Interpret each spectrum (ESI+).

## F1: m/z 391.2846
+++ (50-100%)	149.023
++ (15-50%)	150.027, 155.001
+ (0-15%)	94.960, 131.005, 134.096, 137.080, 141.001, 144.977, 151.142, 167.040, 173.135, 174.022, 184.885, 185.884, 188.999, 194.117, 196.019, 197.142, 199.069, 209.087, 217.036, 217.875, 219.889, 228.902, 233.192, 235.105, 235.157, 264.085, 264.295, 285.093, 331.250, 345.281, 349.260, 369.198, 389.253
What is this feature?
Ion formula probably C24H39O4+. Elutes at 3.1 min.

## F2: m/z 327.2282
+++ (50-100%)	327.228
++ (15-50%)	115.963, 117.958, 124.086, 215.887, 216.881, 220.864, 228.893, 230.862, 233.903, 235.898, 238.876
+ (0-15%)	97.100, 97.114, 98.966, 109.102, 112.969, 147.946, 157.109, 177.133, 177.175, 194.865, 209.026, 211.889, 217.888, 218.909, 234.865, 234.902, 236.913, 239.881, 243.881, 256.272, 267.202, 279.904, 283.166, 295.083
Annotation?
Fragments with one fitting formula: 109.102 C8H13+, 97.100 C7H13+. No formula scored well. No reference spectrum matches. Elutes at 3.2 min.

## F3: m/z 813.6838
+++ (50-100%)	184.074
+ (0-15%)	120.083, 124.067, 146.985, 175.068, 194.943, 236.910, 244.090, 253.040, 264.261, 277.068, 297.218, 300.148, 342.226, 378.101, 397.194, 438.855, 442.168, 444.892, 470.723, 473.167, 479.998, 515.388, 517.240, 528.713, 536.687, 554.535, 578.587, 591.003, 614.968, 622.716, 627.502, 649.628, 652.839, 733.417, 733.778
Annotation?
Ion C47H94N2O6P+, likely [M+H]+ of C47H93N2O6P; structure open. Estimated probability 0.74. Elutes at 3.6 min.
Assigned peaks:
146.985 = C4H4O4P+
515.388 = C29H56O5P+
578.587 = C38H76NO2+

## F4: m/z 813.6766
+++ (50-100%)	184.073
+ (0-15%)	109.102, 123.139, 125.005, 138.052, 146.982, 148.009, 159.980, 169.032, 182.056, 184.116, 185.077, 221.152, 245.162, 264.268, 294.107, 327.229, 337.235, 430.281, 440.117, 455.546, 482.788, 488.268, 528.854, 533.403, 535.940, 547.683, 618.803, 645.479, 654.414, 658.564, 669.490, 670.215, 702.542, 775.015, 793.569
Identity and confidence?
Ion formula probably C47H94N2O6P+. This scan alone may not settle the call. Estimated probability 0.72. Elutes at 7.5 min.
Assigned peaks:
109.102 = C8H13+
159.980 = C4H3NO4P+
184.073 = C5H15NO4P+
221.152 = C14H21O2+
264.268 = C18H34N+
533.403 = C28H58N2O5P+

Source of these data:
Species: Homo sapiens
MS platform: maXis
Study design: MS/MS data were collected from human stool samples in a time course study.
Material: stool
Method: maXis instrument, MS/MS
Study: Human Stool Study from Human Stool
